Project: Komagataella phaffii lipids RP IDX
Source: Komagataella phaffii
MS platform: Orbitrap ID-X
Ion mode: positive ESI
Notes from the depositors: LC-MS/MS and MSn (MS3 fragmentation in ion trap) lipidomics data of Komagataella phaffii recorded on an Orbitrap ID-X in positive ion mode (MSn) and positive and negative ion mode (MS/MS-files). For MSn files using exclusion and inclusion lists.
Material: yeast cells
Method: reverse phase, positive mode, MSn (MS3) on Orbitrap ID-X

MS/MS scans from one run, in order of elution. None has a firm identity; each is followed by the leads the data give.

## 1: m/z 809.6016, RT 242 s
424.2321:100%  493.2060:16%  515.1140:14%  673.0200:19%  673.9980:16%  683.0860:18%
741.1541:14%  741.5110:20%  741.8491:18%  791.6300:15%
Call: Tentatively the lipid PS 36:0 (C42H82NO10P, [M+NH4]+). Much of the strong signal is not assigned to this ion.

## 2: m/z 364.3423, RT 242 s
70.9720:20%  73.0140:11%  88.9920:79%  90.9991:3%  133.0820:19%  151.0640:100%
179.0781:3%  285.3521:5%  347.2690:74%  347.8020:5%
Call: Composition C20H46NO4+; not identified further. A better scan would help confirm this. Much of the strong signal is not assigned to this ion.

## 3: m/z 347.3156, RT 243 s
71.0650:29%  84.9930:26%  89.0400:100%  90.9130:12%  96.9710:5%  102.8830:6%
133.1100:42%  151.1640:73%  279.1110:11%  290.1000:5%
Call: Composition C20H43O4+; not identified further. A better scan would help confirm this. Much of the strong signal is not assigned to this ion.

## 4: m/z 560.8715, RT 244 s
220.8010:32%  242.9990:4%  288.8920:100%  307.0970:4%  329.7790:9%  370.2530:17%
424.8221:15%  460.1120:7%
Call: Likely inorganic or metal-containing ion. Estimated probability 0.65.

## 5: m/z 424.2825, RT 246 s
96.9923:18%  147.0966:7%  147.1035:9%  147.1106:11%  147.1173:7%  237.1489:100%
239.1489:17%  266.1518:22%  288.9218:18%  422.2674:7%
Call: Formula candidates: C20H43NO6P+, score 0.33.

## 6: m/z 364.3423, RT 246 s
71.0855:4%(C5H11+)  85.1012:3%  89.0597:30%  133.0859:24%  151.0965:100%(C6H15O4+)  285.2783:4%
347.3156:89%(C20H43O4+ (loss of NH3))
Call: Likely 2-[2-(2-tetradecoxyethoxy)ethoxy]ethanol, CCCCCCCCCCCCCCOCCOCCOCCO or a close isomer (C20H42O4, [M+NH4]+). Likely class: Organooxygen compounds. Estimated probability 0.71.
Possible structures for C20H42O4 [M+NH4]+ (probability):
- 2-[2-(2-tetradecoxyethoxy)ethoxy]ethanol, CCCCCCCCCCCCCCOCCOCCOCCO (0.71)
- other (0.29)

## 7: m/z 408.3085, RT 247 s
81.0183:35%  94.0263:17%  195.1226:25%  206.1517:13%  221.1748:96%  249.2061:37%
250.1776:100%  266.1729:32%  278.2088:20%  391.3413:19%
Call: Formula candidates: C22H43NNaO4+, score 0.09.

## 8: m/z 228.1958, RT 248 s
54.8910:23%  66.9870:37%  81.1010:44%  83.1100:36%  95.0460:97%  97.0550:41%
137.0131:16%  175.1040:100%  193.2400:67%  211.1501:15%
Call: Ion formula probably C13H26NO2+. A better scan would help confirm this. Much of the strong signal is not assigned to this ion.

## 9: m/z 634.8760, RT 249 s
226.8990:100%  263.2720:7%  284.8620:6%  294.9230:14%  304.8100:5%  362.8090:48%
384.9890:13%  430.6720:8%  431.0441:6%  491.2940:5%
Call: Likely inorganic or metal-containing ion. Estimated probability 0.65.

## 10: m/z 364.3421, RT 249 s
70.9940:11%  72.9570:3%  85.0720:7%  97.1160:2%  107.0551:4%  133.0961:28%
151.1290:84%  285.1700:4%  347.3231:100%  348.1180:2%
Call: Composition C20H46NO4+; not identified further. A better scan would help confirm this. Much of the strong signal is not assigned to this ion.

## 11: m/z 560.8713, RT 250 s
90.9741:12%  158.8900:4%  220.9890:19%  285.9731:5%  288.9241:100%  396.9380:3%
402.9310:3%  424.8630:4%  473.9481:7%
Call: Likely inorganic or metal-containing ion. Estimated probability 0.65.

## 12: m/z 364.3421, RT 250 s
71.0854:5%(C5H11+)  89.0597:28%  133.0859:25%  147.0990:3%  147.1059:4%  147.1126:4%
147.1197:3%  151.0965:100%(C6H15O4+)  285.2788:6%(C18H37O2+ (loss of C2H9NO2))  347.3159:92%(C20H43O4+ (loss of NH3))
Call: Likely 2-[2-(2-tetradecoxyethoxy)ethoxy]ethanol, CCCCCCCCCCCCCCOCCOCCOCCO or a close isomer (C20H42O4, [M+NH4]+). Likely class: Organooxygen compounds. Estimated probability 0.70.
Possible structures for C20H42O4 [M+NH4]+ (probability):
- 2-[2-(2-tetradecoxyethoxy)ethoxy]ethanol, CCCCCCCCCCCCCCOCCOCCOCCO (0.70)
- other (0.30)

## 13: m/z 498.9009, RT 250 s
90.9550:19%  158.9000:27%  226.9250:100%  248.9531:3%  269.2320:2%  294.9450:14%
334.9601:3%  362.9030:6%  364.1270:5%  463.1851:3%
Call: Likely inorganic or metal-containing ion. Estimated probability 0.65.

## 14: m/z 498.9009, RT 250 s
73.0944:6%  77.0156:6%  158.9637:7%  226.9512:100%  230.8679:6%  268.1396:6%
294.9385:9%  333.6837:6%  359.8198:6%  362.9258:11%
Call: Likely inorganic or metal-containing ion. Estimated probability 0.80.

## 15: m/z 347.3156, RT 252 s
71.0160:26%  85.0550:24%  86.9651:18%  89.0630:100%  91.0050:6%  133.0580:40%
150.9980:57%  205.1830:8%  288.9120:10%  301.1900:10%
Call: Composition C20H43O4+; not identified further. A better scan would help confirm this. Much of the strong signal is not assigned to this ion.
